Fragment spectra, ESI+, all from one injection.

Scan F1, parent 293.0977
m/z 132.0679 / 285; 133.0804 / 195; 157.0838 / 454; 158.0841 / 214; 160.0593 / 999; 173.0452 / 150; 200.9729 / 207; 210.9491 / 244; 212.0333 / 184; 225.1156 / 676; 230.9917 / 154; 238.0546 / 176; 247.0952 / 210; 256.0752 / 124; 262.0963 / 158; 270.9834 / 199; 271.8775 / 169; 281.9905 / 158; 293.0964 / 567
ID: [M+H]+ of C10H16N2O8; best candidate, uncertain: EDTA, O=C(O)CN(CCN(CC(=O)O)CC(=O)O)CC(=O)O. Eluted at 0.8 min.

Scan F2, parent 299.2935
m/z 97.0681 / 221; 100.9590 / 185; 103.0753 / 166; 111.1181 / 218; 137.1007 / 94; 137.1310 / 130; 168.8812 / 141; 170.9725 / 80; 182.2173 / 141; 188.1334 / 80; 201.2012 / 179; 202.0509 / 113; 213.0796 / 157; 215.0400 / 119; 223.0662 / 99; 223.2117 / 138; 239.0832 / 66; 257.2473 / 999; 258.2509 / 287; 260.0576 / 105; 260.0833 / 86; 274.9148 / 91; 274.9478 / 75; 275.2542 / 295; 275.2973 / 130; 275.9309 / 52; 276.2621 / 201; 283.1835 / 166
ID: C19H39O2+; most likely C19H38O2 as [M+H]+. No structure assigned. Some main peaks are unassigned, so the spectrum may be mixed. Eluted at 1.1 min.

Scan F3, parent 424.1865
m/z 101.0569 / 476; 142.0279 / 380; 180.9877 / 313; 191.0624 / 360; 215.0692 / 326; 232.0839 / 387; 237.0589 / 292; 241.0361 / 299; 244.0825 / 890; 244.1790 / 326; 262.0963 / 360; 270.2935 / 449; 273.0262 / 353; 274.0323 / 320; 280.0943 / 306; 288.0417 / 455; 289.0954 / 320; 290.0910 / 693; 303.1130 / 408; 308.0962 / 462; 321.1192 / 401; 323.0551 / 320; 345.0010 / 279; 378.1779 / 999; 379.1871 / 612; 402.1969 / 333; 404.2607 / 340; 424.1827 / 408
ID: Ranked ion formulas (unconfirmed): C23H26N3O5+, score 0.65. If right, neutral C23H25N3O5, [M+H]+. If C23H26N3O5+: main product ions: 378.1779 C22H24N3O3+, 303.1130 C19H15N2O2+, 290.0910 C17H12N3O2+, 289.0954 C18H13N2O2+, 262.0963 C16H12N3O+, 244.1790 C15H22N3+, 215.0692 C13H11O3+. Losses from the precursor: CH2O2 to 378.1779. Eluted at 1.1 min.

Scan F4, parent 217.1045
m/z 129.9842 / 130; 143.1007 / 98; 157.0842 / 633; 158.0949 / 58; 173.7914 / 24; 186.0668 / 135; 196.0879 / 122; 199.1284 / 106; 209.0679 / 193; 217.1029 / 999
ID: Best ion formula, uncertain: C6H13N6O3+. Eluted at 1.1 min.

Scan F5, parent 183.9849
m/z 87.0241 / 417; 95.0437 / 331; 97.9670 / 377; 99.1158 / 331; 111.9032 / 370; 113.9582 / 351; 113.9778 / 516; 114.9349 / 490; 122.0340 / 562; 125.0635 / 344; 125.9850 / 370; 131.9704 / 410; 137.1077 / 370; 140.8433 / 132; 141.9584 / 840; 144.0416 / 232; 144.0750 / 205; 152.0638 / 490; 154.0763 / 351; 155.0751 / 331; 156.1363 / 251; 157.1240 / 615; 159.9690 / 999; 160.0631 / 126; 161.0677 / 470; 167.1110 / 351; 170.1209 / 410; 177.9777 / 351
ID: Unknown. Eluted at 1.2 min.

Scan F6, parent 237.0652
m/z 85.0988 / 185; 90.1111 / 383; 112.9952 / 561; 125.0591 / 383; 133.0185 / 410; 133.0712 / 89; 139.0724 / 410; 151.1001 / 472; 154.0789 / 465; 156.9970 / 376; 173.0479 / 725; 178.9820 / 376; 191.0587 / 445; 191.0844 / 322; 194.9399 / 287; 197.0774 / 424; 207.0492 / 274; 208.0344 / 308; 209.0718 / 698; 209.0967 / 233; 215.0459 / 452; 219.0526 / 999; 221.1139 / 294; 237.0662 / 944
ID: Ranked ion formulas (unconfirmed): C6H13N4O4S+, score 0.18. Losses from the precursor: CH2O2 to 191.0587, CH2O2 + H2O to 173.0479. Eluted at 1.3 min.

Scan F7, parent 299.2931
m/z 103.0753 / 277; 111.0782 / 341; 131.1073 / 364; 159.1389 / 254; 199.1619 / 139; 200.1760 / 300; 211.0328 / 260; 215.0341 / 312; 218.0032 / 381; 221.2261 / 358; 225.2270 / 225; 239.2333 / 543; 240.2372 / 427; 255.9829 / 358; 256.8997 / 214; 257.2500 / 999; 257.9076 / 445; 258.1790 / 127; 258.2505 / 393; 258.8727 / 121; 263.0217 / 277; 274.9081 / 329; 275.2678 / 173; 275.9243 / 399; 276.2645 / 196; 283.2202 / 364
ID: Best ion formula, uncertain: C19H39O2+. This scan alone may not settle the call. Some main peaks are unassigned, so the spectrum may be mixed. Eluted at 1.5 min.

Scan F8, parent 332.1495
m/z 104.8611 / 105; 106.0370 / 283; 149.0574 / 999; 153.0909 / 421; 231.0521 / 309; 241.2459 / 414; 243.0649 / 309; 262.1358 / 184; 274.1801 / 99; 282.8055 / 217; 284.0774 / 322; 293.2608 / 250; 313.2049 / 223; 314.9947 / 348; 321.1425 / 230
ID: Best ion formula, uncertain: C18H22NO5+. Another ion of the same compound would help confirm this. Some main peaks are unassigned, so the spectrum may be mixed. Eluted at 1.5 min.

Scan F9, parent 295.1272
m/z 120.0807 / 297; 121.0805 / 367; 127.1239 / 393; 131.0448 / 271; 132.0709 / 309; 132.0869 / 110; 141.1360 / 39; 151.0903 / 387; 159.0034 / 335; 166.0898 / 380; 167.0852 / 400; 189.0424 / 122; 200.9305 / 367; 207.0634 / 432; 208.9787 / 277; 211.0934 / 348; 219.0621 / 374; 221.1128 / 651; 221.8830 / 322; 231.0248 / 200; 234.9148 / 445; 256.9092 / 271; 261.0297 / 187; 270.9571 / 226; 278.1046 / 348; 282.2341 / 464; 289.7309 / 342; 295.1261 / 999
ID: By mass alone: 127.1239 C7H15N2+, 120.0807 C8H10N+. Often a marker: 120.0807 (phenylalanine immonium); isomers are possible. Eluted at 2.1 min.

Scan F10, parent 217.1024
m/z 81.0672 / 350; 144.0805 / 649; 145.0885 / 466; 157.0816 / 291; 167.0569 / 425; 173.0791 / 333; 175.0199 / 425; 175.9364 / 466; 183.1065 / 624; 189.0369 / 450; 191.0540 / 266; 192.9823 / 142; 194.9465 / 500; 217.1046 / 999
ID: Losses from the precursor: C2H4O2 to 157.0816. Eluted at 2.2 min.

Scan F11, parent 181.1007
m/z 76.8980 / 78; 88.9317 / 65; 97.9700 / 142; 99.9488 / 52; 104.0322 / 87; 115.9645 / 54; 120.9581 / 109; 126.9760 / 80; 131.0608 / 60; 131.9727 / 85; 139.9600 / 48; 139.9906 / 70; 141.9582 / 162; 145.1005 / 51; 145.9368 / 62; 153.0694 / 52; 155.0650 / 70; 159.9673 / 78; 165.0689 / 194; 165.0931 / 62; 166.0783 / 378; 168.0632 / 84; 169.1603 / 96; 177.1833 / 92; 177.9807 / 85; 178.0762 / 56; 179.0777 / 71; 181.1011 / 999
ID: Ion formula C14H13+; adduct and structure open. This scan alone may not settle the call. Eluted at 2.4 min.

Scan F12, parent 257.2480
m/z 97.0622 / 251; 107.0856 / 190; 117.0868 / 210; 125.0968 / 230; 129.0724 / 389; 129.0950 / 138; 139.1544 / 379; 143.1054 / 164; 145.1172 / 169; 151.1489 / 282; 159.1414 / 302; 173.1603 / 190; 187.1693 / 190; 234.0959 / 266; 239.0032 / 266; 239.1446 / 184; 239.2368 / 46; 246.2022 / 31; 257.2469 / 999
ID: Best ion formula, uncertain: C16H33O2+. Possibly formed in the source. Eluted at 2.5 min.

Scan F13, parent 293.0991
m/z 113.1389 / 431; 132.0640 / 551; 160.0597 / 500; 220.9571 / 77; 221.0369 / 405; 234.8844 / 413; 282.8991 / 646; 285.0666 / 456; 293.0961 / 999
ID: Best ion formula, uncertain: C10H17N2O8+. Eluted at 2.6 min.

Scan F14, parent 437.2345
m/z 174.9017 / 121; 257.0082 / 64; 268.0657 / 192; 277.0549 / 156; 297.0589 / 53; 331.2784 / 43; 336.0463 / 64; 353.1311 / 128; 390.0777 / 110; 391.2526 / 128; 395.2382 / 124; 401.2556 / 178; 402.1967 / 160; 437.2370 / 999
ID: Ion formula C18H38NaO10+; adduct and structure open. Another ion of the same compound would help confirm this. Eluted at 2.7 min.

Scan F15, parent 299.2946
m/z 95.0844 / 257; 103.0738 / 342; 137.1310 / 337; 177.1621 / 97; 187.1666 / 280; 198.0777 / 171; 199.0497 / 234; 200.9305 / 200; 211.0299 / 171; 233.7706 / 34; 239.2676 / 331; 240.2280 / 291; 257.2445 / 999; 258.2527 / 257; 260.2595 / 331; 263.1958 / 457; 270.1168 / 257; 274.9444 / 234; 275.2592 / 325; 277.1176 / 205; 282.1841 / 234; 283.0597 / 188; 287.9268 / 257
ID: C19H39O2+; most likely C19H38O2 as [M+H]+. No structure assigned. Some main peaks are unassigned, so the spectrum may be mixed. Eluted at 3.3 min.

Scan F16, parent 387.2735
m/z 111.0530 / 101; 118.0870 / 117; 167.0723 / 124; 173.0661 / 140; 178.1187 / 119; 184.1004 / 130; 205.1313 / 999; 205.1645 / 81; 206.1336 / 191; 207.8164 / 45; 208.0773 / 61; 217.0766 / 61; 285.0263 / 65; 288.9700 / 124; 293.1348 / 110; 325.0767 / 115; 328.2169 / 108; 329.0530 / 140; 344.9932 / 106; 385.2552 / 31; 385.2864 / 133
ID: Ion formula C20H36N4NaO2+; adduct and structure open. This scan alone may not settle the call. Eluted at 3.4 min.
Peaks: 205.1645 = C8H21N4O2+ (C12H15Na lost); 205.1313 = C10H18N2NaO+ (C10H18N2O lost); 118.0870 = C5H12NO2+; 111.0530 = C3H8N2NaO+

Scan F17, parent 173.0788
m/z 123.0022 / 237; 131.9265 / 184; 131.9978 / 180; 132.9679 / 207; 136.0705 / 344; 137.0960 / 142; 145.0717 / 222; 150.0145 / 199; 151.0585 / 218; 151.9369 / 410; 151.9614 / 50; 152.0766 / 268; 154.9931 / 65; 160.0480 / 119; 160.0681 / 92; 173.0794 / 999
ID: Best ion formula, uncertain: C6H14NaO4+. Another ion of the same compound would help confirm this. Some main peaks are unassigned, so the spectrum may be mixed. Eluted at 3.4 min.

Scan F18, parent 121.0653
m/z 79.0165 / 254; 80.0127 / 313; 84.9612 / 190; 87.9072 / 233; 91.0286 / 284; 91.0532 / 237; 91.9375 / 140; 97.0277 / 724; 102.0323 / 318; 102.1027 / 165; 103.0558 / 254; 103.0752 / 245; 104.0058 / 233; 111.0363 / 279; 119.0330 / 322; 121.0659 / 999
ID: Best ion formula, uncertain: C8H9O+. Another ion of the same compound would help confirm this. Some main peaks are unassigned, so the spectrum may be mixed. Eluted at 3.4 min.

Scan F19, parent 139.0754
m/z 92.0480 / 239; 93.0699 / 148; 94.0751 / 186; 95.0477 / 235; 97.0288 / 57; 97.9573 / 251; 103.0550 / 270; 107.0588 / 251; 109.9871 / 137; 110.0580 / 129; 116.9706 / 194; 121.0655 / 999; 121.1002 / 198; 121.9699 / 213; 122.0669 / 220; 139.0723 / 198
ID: C8H11O2+; most likely C8H10O2 as [M+H]+. No structure assigned. Eluted at 3.5 min.

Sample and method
Source given for the study: Homo sapiens
Instrument: maXis
Preparation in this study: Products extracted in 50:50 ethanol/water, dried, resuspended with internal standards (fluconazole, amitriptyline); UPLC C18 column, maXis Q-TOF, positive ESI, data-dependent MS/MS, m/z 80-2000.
Study design: Personal beauty products brought in by volunteers were analysed by LC-MS/MS to catalogue ingredients that later appear on skin. The products were sampled before the study (T0) and when volunteers returned to their normal routine (weeks 7-9). Each run is one product from one volunteer.
Method: UPLC-Q-TOF maXis positive mode
Material: personal beauty product
Data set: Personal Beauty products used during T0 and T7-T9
